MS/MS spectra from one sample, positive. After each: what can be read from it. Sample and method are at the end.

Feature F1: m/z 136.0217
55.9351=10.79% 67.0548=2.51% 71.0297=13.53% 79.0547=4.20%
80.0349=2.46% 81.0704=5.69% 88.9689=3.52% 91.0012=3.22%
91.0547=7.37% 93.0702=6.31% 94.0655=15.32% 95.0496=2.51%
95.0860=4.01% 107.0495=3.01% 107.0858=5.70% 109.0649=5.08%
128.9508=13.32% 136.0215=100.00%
Reads as inorganic or metal-containing ion. A better scan would help confirm this. Estimated probability 0.78. Observed at 17.3 min.

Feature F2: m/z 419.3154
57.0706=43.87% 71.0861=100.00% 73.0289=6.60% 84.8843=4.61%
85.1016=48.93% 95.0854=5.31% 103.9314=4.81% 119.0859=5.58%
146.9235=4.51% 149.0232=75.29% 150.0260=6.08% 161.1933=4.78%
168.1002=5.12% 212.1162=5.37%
C26H43O4+; most likely C26H42O4 as [M+H]+. No structure assigned. Class: Benzene and substituted derivatives. Estimated probability 0.97. Observed at 17.9 min.
Possible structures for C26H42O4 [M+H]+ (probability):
- Diisononyl phthalate, CC(C)CCCCCCOC(=O)c1ccccc1C(=O)OCCCCCCC(C)C: 0.30
- Bis(3,5,5-trimethylhexyl) phthalate, CC(CCOC(=O)c1ccccc1C(=O)OCCC(C)CC(C)(C)C)CC(C)(C)C: 0.05
- bis(2,4-dimethylheptyl) benzene-1,2-dicarboxylate, CCCC(C)CC(C)COC(=O)c1ccccc1C(=O)OCC(C)CC(C)CCC: 0.03
- other: 0.62
Fragment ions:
- 149.0232 C8H5O3+
- 119.0859 C9H11+
- 95.0854 C7H11+
- 85.1016 C6H13+
- 73.0289 C3H5O2+
- 71.0861 C5H11+
- 57.0706 C4H9+

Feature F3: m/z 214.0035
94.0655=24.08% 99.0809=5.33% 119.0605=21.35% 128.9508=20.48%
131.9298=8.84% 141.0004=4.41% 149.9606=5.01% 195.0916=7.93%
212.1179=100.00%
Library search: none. No formula scored well. Observed at 17.2 min.

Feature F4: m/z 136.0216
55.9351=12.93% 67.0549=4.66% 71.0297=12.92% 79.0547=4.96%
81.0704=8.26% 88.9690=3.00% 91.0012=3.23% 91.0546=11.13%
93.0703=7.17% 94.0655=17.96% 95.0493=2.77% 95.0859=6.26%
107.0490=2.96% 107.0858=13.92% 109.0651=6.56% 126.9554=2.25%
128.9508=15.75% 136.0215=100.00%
Reads as inorganic or metal-containing ion. A better scan would help confirm this. Estimated probability 0.78. Observed at 17.7 min.

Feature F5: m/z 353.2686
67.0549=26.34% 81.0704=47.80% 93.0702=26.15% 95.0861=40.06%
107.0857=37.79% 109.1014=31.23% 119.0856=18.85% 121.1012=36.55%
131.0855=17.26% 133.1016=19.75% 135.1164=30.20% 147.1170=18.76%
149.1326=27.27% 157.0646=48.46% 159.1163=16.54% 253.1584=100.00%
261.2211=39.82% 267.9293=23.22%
The ion is C21H37O4+. Estimated probability 1.00. Observed at 17.8 min.
Fragment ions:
- 261.2211 C18H29O+ loss of C3H8O3
- 159.1163 C12H15+ loss of C9H22O4
- 157.0646 C11H9O+ loss of C10H28O3
- 149.1326 C11H17+
- 147.1170 C11H15+
- 135.1164 C10H15+
- 133.1016 C10H13+
- 131.0855 C10H11+
- 121.1012 C9H13+
- 119.0856 C9H11+
- 109.1014 C8H13+
- 107.0857 C8H11+
- 95.0861 C7H11+
- 93.0702 C7H9+
- 81.0704 C6H9+
- 67.0549 C5H7+

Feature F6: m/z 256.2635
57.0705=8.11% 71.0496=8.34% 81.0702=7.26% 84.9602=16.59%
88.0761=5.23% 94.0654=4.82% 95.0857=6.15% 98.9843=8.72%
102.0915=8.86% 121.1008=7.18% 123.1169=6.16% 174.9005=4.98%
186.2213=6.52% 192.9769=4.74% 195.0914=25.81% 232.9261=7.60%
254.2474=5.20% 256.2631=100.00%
The ion is C16H34NO+. Observed at 17.4 min.

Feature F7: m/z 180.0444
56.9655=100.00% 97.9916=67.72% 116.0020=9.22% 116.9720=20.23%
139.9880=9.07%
Reads as calcium adduct ion (CaC6H10N3O+). Estimated probability 0.94. Observed at 17.8 min.

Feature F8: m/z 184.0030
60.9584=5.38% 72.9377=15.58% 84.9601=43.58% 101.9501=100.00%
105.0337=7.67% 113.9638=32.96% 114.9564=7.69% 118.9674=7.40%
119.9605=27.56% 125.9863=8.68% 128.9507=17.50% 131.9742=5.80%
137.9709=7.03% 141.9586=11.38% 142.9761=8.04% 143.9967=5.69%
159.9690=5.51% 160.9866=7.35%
Reads as inorganic or metal-containing ion. Estimated probability 0.80. Observed at 17.9 min.

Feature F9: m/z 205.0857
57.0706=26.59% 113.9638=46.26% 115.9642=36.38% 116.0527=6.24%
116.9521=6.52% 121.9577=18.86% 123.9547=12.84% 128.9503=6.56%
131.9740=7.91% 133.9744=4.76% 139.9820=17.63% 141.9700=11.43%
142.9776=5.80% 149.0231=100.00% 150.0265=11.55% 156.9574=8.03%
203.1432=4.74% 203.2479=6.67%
Ion formula probably C12H13O3+. Observed at 17.5 min.

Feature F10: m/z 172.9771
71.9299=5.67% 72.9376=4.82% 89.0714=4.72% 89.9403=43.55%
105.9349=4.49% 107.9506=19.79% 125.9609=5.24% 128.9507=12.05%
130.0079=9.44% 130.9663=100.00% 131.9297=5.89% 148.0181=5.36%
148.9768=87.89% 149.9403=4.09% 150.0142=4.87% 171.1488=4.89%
Reads as inorganic or metal-containing ion. Estimated probability 0.80. Observed at 17.6 min.

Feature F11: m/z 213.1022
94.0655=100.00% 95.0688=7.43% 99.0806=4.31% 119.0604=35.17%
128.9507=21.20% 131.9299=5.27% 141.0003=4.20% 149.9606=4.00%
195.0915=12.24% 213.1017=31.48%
[M+H]+ of C13H12N2O, probably 1,3-Diphenylurea, O=C(Nc1ccccc1)Nc1ccccc1. Class: Benzene and substituted derivatives. Estimated probability 0.73. Observed at 17.7 min.
Possible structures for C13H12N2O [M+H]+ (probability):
- 1,3-Diphenylurea, O=C(Nc1ccccc1)Nc1ccccc1: 0.73
- other: 0.27
Fragment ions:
- 213.1017 C13H13N2O+ precursor
- 195.0915 C13H11N2+ loss of H2O
- 119.0604 C7H7N2+ loss of C6H6O
- 94.0655 C6H8N+ (*Nc1ccccc1)

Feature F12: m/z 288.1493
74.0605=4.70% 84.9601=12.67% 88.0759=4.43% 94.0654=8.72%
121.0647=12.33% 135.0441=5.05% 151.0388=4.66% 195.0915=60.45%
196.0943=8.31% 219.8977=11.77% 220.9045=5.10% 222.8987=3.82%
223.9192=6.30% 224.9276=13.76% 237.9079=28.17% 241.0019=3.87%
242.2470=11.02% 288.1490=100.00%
C19H18N3+; most likely C19H17N3 as [M+H]+. No structure assigned. Observed at 17.2 min.

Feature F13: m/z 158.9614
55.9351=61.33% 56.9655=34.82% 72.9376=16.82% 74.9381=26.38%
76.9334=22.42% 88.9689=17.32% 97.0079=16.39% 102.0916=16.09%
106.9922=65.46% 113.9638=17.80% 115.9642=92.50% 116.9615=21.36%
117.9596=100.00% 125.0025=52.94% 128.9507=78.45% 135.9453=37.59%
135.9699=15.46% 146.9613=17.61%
Reads as inorganic or metal-containing ion. Estimated probability 0.80. Observed at 17.8 min.

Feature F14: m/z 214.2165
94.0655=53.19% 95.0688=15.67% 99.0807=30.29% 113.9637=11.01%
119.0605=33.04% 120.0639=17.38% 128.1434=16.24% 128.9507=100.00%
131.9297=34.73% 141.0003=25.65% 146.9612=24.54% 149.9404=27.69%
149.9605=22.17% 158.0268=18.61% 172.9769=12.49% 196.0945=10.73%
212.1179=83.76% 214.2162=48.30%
Ion formula probably C13H28NO+. Much of the strong signal is not assigned to this ion. Observed at 17.2 min.

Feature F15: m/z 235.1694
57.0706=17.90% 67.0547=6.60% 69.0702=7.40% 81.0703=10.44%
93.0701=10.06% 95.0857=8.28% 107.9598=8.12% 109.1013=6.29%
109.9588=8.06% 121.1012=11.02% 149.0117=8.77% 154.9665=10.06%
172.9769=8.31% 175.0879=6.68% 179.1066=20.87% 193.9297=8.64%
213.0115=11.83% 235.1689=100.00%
Ion formula probably C15H23O2+. Observed at 17.3 min.

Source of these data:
Organism: Nelumbo nucifera
Acquired on: Q Exactive
Study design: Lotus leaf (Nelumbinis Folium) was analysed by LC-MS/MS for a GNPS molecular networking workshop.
Sample: method: Q Exactive; material: leaf
Title: Workshop molecular network
Keywords: Lotus leaf (Nelumbinis Folium), GNPS
